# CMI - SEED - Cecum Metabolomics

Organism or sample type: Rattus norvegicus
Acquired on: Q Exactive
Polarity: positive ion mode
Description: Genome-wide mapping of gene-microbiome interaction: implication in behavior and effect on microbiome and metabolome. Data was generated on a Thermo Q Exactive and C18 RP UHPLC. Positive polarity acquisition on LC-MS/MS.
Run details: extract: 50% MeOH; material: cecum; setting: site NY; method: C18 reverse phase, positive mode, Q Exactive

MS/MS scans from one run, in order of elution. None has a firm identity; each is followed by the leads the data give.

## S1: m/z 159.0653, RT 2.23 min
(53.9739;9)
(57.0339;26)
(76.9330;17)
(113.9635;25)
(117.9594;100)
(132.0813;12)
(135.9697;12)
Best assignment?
Reads as inorganic or metal-containing ion. This scan alone may not settle the call.

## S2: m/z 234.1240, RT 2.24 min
(70.0652;5) = C4H8N+
(216.1134;10) = C12H14N3O+ (loss of H2O)
(234.1244;100) = precursor
Identity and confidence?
Likely formula C12H15N3O2 ([M+H]+, ion C12H16N3O2+). This scan alone may not settle the call.

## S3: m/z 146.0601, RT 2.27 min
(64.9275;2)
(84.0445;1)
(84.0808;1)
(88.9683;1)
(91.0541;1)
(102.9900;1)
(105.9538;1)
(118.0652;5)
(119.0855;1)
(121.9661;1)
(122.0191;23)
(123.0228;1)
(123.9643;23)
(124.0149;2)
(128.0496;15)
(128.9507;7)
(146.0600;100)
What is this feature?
Ion formula C9H8NO+; adduct and structure open.

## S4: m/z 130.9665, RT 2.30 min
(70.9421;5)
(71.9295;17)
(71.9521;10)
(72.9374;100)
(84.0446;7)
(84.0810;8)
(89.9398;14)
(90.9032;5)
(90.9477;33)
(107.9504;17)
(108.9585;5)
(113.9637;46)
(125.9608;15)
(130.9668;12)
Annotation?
Reads as inorganic or metal-containing ion.

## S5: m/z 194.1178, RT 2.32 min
(58.0656;18) = C3H8N+
(71.9521;6)
(107.0490;2)
(111.9682;2)
(112.9789;2)
(130.9889;4)
(135.0440;56) = C8H7O2+ (loss of C3H9N)
(136.0476;2)
(194.1174;100) = precursor
Which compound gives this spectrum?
Likely formula C11H16NO2 ([M]+, ion C11H16NO2+).
Chance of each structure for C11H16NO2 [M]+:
  0.48 (4-carboxyphenyl)methyl-trimethylazanium, C[N+](C)(C)Cc1ccc(C(=O)O)cc1
  0.03 (3-carboxyphenyl)methyl-trimethylazanium, C[N+](C)(C)Cc1cccc(C(=O)O)c1
  0.49 something else

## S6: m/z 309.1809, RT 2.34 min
(55.0547;6) = C4H7+
(70.0653;1)
(77.0204;1)
(83.0491;2) = C5H7O+
(101.0598;6) = C5H9O2+
(118.8630;1)
(120.0474;1)
(147.0918;5) = C9H11N2+
(209.1285;31) = C11H17N2O2+
(309.1806;100) = precursor
Which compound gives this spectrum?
Ion formula probably C16H25N2O4+.

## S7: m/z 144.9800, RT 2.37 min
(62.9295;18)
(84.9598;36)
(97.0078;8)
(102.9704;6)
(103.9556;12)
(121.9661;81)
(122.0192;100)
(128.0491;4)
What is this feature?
Reads as inorganic or metal-containing ion.

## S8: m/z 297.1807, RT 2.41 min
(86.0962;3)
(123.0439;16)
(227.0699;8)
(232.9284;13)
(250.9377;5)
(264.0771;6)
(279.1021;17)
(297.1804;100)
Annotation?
Low-mass fragments fit 123.0439 C7H7O2+, 86.0962 C5H12N+.
